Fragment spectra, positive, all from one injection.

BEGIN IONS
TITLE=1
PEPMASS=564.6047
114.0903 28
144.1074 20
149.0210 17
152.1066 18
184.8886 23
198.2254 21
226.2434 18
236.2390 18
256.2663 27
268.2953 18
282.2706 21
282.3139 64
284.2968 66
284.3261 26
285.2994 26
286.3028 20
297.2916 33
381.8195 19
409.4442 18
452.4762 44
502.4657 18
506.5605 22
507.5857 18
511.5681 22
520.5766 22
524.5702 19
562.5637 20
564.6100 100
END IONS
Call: Unknown. RT 716 s.

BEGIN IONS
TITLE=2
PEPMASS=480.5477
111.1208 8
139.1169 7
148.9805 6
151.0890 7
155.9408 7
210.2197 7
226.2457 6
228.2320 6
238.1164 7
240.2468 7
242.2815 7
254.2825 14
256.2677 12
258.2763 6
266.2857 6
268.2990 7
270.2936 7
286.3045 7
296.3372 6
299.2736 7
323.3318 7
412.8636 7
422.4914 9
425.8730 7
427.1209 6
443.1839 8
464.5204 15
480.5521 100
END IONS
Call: Tentative composition C33H70N+. A better scan would help confirm this. RT 726 s.

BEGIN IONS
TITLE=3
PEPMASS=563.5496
135.1181 6
166.1073 6
183.9820 6
191.9890 6
233.9296 5
252.2692 14 C17H34N+
254.2464 7 C16H32NO+
264.2694 100 C18H34N+
265.2689 11
281.2987 7
282.2786 63 C18H36NO+
282.3122 16
283.2869 11
284.2915 12
285.2892 6 C17H37N2O+
296.3304 8 C20H42N+
299.3070 14 C18H39N2O+
300.3127 6
307.3176 9
308.2252 6
308.2956 30 C20H38NO+
309.3006 10
325.3188 13 C20H41N2O+
336.3272 9 C22H42NO+
492.5365 8
520.5868 6
530.5275 6
531.5425 7
END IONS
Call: Tentative composition C36H71N2O2+. RT 726 s.

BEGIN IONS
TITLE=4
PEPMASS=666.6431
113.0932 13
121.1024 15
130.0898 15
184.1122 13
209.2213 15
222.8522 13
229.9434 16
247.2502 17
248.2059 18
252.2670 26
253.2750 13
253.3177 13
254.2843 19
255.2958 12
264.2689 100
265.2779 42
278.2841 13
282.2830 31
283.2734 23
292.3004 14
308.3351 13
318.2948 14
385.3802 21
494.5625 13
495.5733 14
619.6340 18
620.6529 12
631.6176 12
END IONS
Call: The ion is C42H84NO4+. A better scan would help confirm this. Some main peaks are unassigned, so the spectrum may be mixed. RT 729 s.

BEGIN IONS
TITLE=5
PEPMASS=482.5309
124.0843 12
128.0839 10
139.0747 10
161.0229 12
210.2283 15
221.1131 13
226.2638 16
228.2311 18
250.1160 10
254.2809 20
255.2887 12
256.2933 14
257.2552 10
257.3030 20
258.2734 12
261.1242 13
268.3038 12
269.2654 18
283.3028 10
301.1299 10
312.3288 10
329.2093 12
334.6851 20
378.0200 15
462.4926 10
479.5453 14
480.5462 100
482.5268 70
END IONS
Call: The ion is C32H68NO+. A better scan would help confirm this. Some main peaks are unassigned, so the spectrum may be mixed. RT 730 s.

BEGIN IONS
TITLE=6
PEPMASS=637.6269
91.0560 7
125.1288 5
181.1995 5
234.2702 5
238.2575 7
243.9365 5
250.2544 8
252.2656 10
253.2692 5
254.2639 7
264.2675 100 C18H34N+
265.2731 21
269.2986 5
270.2740 5
279.2910 5
282.2776 14 C18H36NO+
282.3141 9 C19H40N+
283.2627 5 C18H35O2+
283.3229 5
296.2859 5
312.2937 5
458.7639 5
482.5290 15 C32H68NO+
483.5318 5
510.5546 9
523.8211 5
548.6044 5
637.6226 5 precursor
END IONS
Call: A weak lead: Cer 40:2;O2, C40H77NO3, [M+NH4]+. RT 730 s.

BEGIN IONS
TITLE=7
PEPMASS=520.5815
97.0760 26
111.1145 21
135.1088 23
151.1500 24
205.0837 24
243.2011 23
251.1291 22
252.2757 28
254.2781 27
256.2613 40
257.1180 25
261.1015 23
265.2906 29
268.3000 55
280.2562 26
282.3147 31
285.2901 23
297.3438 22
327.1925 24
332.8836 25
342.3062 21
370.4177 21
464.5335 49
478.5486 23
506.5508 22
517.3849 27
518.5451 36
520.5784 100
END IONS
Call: Tentative composition C36H74N+. Some main peaks are unassigned, so the spectrum may be mixed. RT 744 s.

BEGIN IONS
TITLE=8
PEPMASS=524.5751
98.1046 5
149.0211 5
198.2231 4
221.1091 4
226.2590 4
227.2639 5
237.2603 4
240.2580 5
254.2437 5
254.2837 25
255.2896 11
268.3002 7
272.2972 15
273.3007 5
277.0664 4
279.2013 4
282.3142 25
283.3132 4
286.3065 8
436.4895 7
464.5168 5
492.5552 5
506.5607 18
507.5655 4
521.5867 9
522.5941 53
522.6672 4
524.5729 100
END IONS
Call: Tentative composition C35H74NO+. RT 749 s.

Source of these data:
Study organism: Pseudomonas aeruginosa group
Acquired on: maXis
Material: sputum culture in artificial CF medium
Setting: pH 6
Health: cystic fibrosis
Study: WinCF pH Experiments
